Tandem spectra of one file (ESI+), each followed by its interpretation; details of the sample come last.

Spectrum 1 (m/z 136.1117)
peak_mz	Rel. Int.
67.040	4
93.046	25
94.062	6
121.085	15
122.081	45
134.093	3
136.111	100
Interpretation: The ion is C9H14N+. This scan alone may not settle the call. Observed at 1108 s.

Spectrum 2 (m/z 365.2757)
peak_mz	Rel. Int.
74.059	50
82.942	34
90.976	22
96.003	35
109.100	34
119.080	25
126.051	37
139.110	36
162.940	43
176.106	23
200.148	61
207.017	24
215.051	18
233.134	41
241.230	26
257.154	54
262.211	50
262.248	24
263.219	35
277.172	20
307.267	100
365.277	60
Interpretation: Ion formula probably C19H38N2NaO3+. This scan alone may not settle the call. Much of the strong signal is not assigned to this ion. Observed at 1109 s.

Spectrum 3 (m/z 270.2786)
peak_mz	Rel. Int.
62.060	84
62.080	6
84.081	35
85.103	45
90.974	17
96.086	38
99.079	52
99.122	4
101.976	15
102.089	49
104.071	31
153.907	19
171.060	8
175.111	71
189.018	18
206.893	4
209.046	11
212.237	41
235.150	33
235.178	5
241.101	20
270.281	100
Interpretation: Ion formula probably C17H36NO+. Much of the strong signal is not assigned to this ion. Observed at 1109 s.

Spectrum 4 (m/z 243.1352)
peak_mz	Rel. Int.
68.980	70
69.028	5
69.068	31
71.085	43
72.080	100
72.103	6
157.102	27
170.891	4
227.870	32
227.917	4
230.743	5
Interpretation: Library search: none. No formula scored well. Observed at 1117 s.

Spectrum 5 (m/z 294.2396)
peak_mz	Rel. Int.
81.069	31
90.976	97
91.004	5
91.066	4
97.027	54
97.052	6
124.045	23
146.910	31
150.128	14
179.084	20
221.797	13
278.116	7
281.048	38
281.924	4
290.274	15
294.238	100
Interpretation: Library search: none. No formula scored well. Observed at 1117 s.

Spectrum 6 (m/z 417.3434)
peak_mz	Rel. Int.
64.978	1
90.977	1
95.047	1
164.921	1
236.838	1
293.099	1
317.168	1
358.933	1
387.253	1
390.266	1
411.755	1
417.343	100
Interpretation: Ion formula probably C24H46N2NaO2+. This ion alone may not settle the call. Observed at 1119 s.

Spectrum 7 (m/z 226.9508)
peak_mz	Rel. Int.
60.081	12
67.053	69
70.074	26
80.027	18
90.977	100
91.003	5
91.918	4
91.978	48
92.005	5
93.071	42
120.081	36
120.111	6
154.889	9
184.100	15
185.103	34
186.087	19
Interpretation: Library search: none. No formula scored well. Observed at 1120 s.

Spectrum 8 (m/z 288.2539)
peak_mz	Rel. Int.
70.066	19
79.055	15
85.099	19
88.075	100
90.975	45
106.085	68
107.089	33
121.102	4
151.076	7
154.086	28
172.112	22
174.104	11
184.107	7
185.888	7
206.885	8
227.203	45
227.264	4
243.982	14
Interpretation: Ion formula probably C16H34NO3+. This scan alone may not settle the call. Observed at 1120 s.

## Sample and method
Species: Homo sapiens
Acquired on: 6540 Q-TOF LC/MS
Study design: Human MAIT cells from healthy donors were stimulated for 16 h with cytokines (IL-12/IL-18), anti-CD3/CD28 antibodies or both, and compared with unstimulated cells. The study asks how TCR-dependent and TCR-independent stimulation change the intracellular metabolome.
Time: 16 h
Material: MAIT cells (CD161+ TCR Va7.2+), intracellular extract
Treatment: IL-12/IL-18 plus anti-CD3/CD28
Project: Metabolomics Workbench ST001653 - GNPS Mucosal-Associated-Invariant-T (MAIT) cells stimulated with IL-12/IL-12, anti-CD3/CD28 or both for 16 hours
